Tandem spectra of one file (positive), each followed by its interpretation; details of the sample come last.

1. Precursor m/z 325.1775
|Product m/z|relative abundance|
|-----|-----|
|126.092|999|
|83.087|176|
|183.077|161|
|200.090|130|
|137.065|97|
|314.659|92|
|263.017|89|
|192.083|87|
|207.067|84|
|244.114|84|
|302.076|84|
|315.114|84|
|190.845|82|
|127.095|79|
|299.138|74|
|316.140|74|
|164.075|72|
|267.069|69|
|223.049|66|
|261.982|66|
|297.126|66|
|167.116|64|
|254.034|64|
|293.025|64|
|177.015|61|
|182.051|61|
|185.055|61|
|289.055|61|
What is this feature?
Tentative composition C16H25N2O5+. This scan alone may not settle the call. (p = 0.60). Observed at 2.7 min.

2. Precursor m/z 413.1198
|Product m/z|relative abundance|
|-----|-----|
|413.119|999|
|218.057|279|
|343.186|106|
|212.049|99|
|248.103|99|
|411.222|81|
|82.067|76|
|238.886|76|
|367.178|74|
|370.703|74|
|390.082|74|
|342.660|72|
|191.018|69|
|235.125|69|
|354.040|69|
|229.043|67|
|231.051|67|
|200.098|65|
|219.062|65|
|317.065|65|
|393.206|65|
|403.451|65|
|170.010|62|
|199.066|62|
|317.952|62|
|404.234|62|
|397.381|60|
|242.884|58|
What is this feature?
Fragments: 231.051 C9H11O7+, 191.018 C6H7O7+. Tentative composition C20H22NaO8+. Observed at 3.4 min.

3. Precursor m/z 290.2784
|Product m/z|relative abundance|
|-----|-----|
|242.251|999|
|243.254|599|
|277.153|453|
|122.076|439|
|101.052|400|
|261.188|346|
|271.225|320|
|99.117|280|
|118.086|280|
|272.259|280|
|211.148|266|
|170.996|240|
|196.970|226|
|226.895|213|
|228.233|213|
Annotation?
Low-mass fragments fit 118.086 C5H12NO2+, 99.117 C7H15+. Observed at 4.7 min.

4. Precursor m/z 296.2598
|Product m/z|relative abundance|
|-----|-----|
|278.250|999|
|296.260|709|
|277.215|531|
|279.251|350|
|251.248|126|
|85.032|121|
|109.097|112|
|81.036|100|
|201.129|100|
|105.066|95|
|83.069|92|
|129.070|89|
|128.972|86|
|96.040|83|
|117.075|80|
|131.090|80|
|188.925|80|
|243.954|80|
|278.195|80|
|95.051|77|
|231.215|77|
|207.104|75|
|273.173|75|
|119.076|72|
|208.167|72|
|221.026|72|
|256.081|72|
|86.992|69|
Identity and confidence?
Neutral losses: H2O to 278.250. Peaks explained: 278.250 C18H32NO+, 129.070 C10H9+. Tentative composition C18H34NO2+. Observed at 6.0 min.

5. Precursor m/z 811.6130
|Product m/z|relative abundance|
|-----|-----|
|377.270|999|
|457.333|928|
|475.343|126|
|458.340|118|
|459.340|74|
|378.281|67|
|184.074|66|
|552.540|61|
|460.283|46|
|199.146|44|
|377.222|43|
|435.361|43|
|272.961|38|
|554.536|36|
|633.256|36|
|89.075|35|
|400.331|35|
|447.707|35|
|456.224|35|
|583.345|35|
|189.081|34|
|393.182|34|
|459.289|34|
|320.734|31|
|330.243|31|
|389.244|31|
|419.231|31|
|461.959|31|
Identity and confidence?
Tentative composition C42H88N2O10P+. Another ion of the same compound would help confirm this. (p = 0.53). Observed at 6.8 min.

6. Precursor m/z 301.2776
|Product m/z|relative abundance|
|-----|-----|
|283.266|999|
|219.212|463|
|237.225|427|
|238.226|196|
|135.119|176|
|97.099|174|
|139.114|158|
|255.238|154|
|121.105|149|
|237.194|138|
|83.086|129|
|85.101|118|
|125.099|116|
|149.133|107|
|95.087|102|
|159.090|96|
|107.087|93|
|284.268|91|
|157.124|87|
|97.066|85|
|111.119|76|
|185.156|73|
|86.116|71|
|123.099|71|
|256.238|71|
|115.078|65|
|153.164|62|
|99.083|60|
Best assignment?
Neutral losses: H2O to 283.266. Low-mass fragments fit 95.087 C7H11+, 85.101 C6H13+, 83.086 C6H11+. Observed at 6.8 min.

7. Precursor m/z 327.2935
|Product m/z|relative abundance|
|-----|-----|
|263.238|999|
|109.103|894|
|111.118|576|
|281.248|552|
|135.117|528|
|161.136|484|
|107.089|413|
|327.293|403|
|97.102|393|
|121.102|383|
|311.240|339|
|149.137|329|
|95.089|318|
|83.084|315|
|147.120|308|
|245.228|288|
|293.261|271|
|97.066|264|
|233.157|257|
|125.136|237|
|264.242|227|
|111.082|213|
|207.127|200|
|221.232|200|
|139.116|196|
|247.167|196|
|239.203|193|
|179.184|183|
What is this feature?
Low-mass fragments fit 121.102 C9H13+, 111.118 C8H15+, 97.102 C7H13+. Observed at 7.0 min.

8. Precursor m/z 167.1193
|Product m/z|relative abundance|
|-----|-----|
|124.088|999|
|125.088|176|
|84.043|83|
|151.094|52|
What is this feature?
Tentative formulas, best first: C9H15N2O+ (38% of fragment height). Observed at 9.5 min.

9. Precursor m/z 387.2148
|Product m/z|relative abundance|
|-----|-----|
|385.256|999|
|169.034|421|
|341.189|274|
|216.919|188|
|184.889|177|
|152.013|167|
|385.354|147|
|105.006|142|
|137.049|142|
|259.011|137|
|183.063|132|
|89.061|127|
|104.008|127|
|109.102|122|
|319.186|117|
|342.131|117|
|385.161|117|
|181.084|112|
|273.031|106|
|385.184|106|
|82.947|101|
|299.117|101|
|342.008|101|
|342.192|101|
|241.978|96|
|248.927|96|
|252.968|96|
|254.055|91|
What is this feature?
Low-mass fragments fit 109.102 C8H13+, 89.061 C4H9O2+. Observed at 9.7 min.

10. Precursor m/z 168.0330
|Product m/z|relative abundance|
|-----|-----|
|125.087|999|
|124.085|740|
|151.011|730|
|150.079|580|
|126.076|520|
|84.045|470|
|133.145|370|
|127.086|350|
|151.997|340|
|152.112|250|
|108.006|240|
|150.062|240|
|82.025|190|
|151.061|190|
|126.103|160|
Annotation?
No confident match or formula. Observed at 10.4 min.

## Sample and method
Species: Homo sapiens
MS platform: impact
Study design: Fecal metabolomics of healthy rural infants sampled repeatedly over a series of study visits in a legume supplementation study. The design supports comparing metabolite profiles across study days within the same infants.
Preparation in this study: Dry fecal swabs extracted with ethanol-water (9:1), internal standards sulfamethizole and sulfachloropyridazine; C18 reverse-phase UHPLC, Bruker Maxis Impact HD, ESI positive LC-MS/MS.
Run details: time: day 12; method: C18 reverse phase, ESI positive, Maxis Impact HD; clinical group: healthy; extract: ethanol-water (9:1); material: feces
Study: Malawi Legume Study
